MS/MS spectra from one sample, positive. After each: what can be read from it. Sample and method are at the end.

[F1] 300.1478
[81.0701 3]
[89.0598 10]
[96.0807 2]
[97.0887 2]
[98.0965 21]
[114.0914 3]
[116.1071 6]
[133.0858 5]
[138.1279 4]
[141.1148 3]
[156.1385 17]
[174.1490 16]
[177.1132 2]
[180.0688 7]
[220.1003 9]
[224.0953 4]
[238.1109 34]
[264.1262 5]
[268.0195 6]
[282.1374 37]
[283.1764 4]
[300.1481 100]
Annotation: Ion formula probably C11H26NO6S+. Observed at 1.0 min.
Fragment ions: 300.1481 C11H26NO6S+ precursor; 282.1374 C11H24NO5S+ (H2O lost); 264.1262 C11H22NO4S+ (2 H2O lost); 238.1109 C9H20NO4S+ (C2H6O2 lost); 224.0953 C8H18NO4S+ (C3H8O2 lost); 220.1003 C9H18NO3S+ (C2H8O3 lost); 180.0688 C6H14NO3S+; 177.1132 C8H17O4+; 174.1490 C9H20NO2+; 156.1385 C9H18NO+; 138.1279 C9H16N+; 133.0858 C6H13O3+; 116.1071 C6H14NO+; 114.0914 C6H12NO+; 98.0965 C6H12N+; 96.0807 C6H10N+; 89.0598 C4H9O2+; 81.0701 C6H9+

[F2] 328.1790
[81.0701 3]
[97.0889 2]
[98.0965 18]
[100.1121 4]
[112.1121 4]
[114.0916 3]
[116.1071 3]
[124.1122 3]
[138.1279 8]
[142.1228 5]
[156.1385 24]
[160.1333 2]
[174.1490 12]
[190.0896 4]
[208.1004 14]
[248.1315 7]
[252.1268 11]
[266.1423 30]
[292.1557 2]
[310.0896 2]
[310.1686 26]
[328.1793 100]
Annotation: Precursor loses H2O to 310.1686. Fragments with one fitting formula: 174.1490 C9H20NO2+, 160.1333 C8H18NO2+, 156.1385 C9H18NO+, 142.1228 C8H16NO+, 138.1279 C9H16N+, 124.1122 C8H14N+, 116.1071 C6H14NO+, 114.0916 C6H12NO+, 112.1121 C7H14N+, 100.1121 C6H14N+, 98.0965 C6H12N+, 81.0701 C6H9+. Tentative formulas, best first: C13H30NO6S+ 0.26. Observed at 1.0 min.

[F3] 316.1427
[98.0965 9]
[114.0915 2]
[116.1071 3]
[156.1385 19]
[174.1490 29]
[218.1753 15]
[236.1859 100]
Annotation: Ion formula probably C11H26NO7S+. Likely class: Organic sulfuric acids and derivatives. Observed at 1.0 min.
Fragment ions: 236.1859 C11H26NO4+ (SO3 lost); 218.1753 C11H24NO3+ (H2O4S lost); 174.1490 C9H20NO2+; 156.1385 C9H18NO+; 98.0965 C6H12N+
Structure candidates for C11H25NO7S [M+H]+, most likely first: CC(O)CN(CC(C)O)CC(C)OCCOS(=O)(=O)O (in silico) (0.12); other (0.88)

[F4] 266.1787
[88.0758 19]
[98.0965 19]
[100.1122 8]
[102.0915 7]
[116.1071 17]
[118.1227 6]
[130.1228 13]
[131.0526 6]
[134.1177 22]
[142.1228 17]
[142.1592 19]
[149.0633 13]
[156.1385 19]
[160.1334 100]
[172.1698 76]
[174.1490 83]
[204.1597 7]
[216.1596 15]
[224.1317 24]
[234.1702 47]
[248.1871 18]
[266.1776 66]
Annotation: Precursor loses C3H6 to 224.1317. Fragments with one fitting formula: 174.1490 C9H20NO2+, 172.1698 C10H22NO+, 160.1334 C8H18NO2+, 142.1592 C9H20N+, 134.1177 C6H16NO2+, 130.1228 C7H16NO+, 118.1227 C6H16NO+, 116.1071 C6H14NO+, 102.0915 C5H12NO+, 100.1122 C6H14N+, 88.0758 C4H10NO+. Tentative formulas, best first: C12H28NO3S+ 0.21. Observed at 1.0 min.

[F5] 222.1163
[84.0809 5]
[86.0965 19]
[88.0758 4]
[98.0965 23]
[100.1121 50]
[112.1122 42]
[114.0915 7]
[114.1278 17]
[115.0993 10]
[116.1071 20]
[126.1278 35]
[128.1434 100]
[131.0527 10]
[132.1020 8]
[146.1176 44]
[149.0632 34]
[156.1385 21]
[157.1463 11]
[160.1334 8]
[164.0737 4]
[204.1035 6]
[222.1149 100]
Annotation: Tentative formulas, best first: C9H20NO3S+ 0.55. If right, neutral C9H19NO3S, [M+H]+. Assuming C9H20NO3S+: peaks explained: 160.1334 C8H18NO2+, 156.1385 C9H18NO+, 149.0632 C6H13O2S+, 146.1176 C7H16NO2+, 132.1020 C6H14NO2+, 131.0527 C6H11OS+, 128.1434 C8H18N+, 126.1278 C8H16N+, 116.1071 C6H14NO+, 114.1278 C7H16N+, 114.0915 C6H12NO+, 112.1122 C7H14N+, 100.1121 C6H14N+, 98.0965 C6H12N+, 86.0965 C5H12N+, 84.0809 C5H10N+. Observed at 1.0 min.

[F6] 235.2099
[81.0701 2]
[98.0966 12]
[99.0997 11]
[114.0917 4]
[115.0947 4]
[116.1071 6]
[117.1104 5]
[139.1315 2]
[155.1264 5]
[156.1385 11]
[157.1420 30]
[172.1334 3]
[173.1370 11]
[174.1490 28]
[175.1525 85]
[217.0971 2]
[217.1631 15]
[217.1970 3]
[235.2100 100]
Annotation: Composition C12H28NO3+; not identified further. The selected precursor is its M+1 isotope peak. Observed at 1.1 min.

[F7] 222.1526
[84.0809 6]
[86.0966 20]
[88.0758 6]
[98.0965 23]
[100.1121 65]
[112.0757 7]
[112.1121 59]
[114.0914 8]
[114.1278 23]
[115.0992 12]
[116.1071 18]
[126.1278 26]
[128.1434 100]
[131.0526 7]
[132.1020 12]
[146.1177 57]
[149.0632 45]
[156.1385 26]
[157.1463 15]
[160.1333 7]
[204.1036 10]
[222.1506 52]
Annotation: Tentative formulas, best first: C10H24NO2S+ 0.66. If right, neutral C10H23NO2S, [M+H]+. Assuming C10H24NO2S+: peaks explained: 160.1333 C8H18NO2+, 156.1385 C9H18NO+, 149.0632 C6H13O2S+, 146.1177 C7H16NO2+, 132.1020 C6H14NO2+, 128.1434 C8H18N+, 126.1278 C8H16N+, 116.1071 C6H14NO+, 114.1278 C7H16N+, 114.0914 C6H12NO+, 112.1121 C7H14N+, 112.0757 C6H10NO+, 100.1121 C6H14N+, 98.0965 C6H12N+, 88.0758 C4H10NO+, 86.0966 C5H12N+, 84.0809 C5H10N+. Observed at 1.1 min.

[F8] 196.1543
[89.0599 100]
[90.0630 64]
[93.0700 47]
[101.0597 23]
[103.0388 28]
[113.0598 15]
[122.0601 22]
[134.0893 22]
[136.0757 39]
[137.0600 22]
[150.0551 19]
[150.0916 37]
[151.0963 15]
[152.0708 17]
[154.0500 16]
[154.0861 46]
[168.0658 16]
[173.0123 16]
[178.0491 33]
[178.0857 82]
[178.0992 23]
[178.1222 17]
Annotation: Ion formula probably C8H22NO4+. This scan alone may not settle the call. Observed at 1.1 min.

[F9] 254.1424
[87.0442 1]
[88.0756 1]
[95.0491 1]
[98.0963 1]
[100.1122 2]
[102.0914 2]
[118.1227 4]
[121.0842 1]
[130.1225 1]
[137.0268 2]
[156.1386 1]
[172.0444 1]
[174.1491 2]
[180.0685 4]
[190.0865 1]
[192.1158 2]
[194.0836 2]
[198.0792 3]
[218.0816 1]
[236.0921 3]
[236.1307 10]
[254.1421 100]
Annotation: C10H24NO4S+; most likely C10H23NO4S as [M+H]+. No structure assigned. Observed at 1.1 min.
Fragment ions: 254.1421 C10H24NO4S+ precursor; 236.1307 C10H22NO3S+ (H2O lost); 198.0792 C6H16NO4S+ (C4H8 lost); 180.0685 C6H14NO3S+ (C4H10O lost); 174.1491 C9H20NO2+ (CH4O2S lost); 156.1386 C9H18NO+ (CH6O3S lost); 137.0268 C4H9O3S+; 130.1225 C7H16NO+; 118.1227 C6H16NO+; 102.0914 C5H12NO+; 100.1122 C6H14N+; 98.0963 C6H12N+; 95.0491 C6H7O+; 88.0756 C4H10NO+; 87.0442 C4H7O2+
Structure candidates for C10H23NO4S [M+H]+, most likely first: CCCCN(CCO)CCCCS(=O)(=O)O (in silico) (0.16); other (0.84)

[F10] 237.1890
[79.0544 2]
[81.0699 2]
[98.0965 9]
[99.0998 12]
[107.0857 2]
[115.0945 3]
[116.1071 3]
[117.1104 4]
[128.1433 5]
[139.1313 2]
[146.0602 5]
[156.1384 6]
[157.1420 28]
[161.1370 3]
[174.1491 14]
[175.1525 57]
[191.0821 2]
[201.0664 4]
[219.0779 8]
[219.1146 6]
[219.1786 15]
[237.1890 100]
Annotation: Composition C11H26NO4+; not identified further. The selected precursor is its M+1 isotope peak. Observed at 1.2 min.

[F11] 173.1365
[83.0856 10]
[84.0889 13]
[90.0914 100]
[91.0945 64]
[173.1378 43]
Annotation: Composition C9H18NO2+; not identified further. The selected precursor is its M+1 isotope peak. Observed at 1.2 min.

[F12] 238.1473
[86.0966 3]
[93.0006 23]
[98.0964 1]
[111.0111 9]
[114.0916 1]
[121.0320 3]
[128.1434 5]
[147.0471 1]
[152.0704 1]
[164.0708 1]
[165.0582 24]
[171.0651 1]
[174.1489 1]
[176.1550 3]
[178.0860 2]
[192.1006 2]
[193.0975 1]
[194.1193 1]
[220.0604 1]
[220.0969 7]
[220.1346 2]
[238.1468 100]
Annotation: Reads as calcium adduct ion (CaC12H24NO+). Observed at 1.2 min.

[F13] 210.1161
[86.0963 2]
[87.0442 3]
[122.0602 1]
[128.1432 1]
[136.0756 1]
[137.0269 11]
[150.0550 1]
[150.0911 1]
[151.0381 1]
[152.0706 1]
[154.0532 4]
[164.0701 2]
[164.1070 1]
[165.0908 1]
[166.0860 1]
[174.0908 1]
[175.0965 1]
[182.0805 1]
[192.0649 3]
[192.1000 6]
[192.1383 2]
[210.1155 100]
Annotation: Precursor loses C4H8 to 154.0532. Fragments with one fitting formula: 128.1432 C8H18N+, 86.0963 C5H12N+. Observed at 1.3 min.

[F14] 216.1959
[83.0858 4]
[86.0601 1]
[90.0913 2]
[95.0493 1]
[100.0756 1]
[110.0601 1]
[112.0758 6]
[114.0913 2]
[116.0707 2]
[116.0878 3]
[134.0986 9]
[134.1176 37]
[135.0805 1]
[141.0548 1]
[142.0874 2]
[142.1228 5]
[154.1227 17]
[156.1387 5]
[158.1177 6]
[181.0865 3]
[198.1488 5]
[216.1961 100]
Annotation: C12H26NO2+; most likely C12H25NO2 as [M+H]+. No structure assigned. Observed at 1.3 min.
Fragment ions: 216.1961 C12H26NO2+ precursor; 158.1177 C8H16NO2+ (C4H10 lost); 156.1387 C9H18NO+ (C3H8O lost); 154.1227 C9H16NO+ (C3H10O lost); 142.1228 C8H16NO+ (C4H10O lost); 134.1176 C6H16NO2+ (C6H10 lost); 116.0707 C5H10NO2+; 114.0913 C6H12NO+; 112.0758 C6H10NO+; 90.0913 C4H12NO+; 83.0858 C6H11+

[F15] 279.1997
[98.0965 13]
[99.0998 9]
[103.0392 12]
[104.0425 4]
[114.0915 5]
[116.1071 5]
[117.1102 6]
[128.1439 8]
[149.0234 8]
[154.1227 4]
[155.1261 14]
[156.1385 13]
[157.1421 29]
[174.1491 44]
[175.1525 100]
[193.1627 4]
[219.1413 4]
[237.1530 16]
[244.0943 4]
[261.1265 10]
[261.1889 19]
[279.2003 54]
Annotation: Ion formula probably C13H28NO5+. The selected precursor is its M+1 isotope peak. Observed at 1.3 min.

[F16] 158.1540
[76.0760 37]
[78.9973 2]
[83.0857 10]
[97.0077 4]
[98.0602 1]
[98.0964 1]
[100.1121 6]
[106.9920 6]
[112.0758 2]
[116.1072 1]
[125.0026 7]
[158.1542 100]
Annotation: C9H20NO+; most likely C9H19NO as [M+H]+. No structure assigned. Observed at 1.4 min.
Fragment ions: 158.1542 C9H20NO+ precursor; 100.1121 C6H14N+ (C3H6O lost); 83.0857 C6H11+ (C3H9NO lost); 76.0760 C3H10NO+ (C6H10 lost)
Structure candidates for C9H19NO [M+H]+, most likely first: 2-(cyclohexylamino)propan-1-ol, CC(CO)NC1CCCCC1 (0.05); 1-(cyclohexylamino)propan-2-ol, CC(O)CNC1CCCCC1 (0.04); 3-(cyclohexylamino)propan-1-ol, OCCCNC1CCCCC1 (0.04); other (0.87)

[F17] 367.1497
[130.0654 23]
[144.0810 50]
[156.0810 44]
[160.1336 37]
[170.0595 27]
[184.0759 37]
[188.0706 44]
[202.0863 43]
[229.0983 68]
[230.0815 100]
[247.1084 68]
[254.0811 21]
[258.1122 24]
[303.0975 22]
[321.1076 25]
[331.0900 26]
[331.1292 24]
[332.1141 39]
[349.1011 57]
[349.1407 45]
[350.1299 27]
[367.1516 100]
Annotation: Precursor loses 2 H2O to 331.1292, C2H6O to 321.1076. Fragments with one fitting formula: 160.1336 C8H18NO2+, 156.0810 C11H10N+, 144.0810 C10H10N+, 130.0654 C9H8N+. Observed at 1.4 min.

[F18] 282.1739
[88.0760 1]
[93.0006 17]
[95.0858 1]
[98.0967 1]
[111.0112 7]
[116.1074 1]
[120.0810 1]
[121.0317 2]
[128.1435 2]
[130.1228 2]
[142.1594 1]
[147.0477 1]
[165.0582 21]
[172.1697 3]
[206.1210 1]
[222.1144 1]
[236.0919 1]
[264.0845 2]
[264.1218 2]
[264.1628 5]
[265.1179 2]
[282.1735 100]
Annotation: Precursor loses H2O to 264.1628. Tentative formulas, best first: C12H28NO4S+ 0.67. If right, neutral C12H27NO4S, [M+H]+. Assuming C12H28NO4S+: main product ions: 264.1628 C12H26NO3S+, 206.1210 C9H20NO2S+, 172.1697 C10H22NO+, 165.0582 C6H13O3S+, 147.0477 C6H11O2S+, 142.1594 C9H20N+, 130.1228 C7H16NO+, 128.1435 C8H18N+, 121.0317 C4H9O2S+, 111.0112 C2H7O3S+, 95.0858 C7H11+, 93.0006 C2H5O2S+, 88.0760 C4H10NO+. Observed at 1.5 min.

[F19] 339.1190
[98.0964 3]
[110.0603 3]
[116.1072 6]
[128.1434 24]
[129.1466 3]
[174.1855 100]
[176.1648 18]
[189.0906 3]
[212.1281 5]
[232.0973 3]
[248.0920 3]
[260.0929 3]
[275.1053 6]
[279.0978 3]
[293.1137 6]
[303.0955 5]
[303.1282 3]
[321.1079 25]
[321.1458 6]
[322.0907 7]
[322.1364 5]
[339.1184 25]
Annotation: Composition C15H19N2O7+; not identified further. This scan alone may not settle the call. Much of the strong signal is not assigned to this ion. Observed at 1.6 min.

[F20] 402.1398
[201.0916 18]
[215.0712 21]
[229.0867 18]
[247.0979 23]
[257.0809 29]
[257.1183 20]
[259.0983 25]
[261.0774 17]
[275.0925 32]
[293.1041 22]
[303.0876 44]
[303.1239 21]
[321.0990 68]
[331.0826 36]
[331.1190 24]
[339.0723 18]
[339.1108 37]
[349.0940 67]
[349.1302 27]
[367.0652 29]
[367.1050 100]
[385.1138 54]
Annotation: Composition C17H24NO10+; not identified further. This scan alone may not settle the call. Observed at 1.8 min.

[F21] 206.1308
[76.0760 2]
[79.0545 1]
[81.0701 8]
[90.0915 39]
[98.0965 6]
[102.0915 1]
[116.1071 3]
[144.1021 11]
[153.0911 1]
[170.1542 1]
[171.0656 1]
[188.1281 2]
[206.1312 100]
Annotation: Fragments with one fitting formula: 116.1071 C6H14NO+, 98.0965 C6H12N+, 90.0915 C4H12NO+, 81.0701 C6H9+. Observed at 1.8 min.

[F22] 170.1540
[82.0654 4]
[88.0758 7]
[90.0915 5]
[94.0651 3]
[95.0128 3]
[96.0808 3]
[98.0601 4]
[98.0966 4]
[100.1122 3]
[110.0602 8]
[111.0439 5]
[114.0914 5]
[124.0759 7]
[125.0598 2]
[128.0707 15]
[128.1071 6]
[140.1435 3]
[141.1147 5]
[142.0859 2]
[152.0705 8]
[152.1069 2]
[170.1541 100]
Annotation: C10H20NO+; most likely C10H19NO as [M+H]+. No structure assigned. Observed at 1.9 min.
Fragment ions: 170.1541 C10H20NO+ precursor; 140.1435 C9H18N+ (CH2O lost); 128.1071 C7H14NO+ (C3H6 lost); 114.0914 C6H12NO+ (C4H8 lost); 100.1122 C6H14N+ (C4H6O lost); 98.0966 C6H12N+ (C4H8O lost); 98.0601 C5H8NO+ (C5H12 lost); 96.0808 C6H10N+ (C4H10O lost); 90.0915 C4H12NO+ (C6H8 lost); 88.0758 C4H10NO+ (C6H10 lost); 82.0654 C5H8N+ (C5H12O lost)

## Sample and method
Source given for the study: environmental samples
Instrument: Q Exactive
Study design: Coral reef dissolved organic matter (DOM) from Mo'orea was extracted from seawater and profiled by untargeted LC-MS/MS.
Setting: coral reef, Mo'orea
Material: seawater DOM (PPL extract)
Method: Q Exactive LC-MS/MS, PPL extract
Dataset: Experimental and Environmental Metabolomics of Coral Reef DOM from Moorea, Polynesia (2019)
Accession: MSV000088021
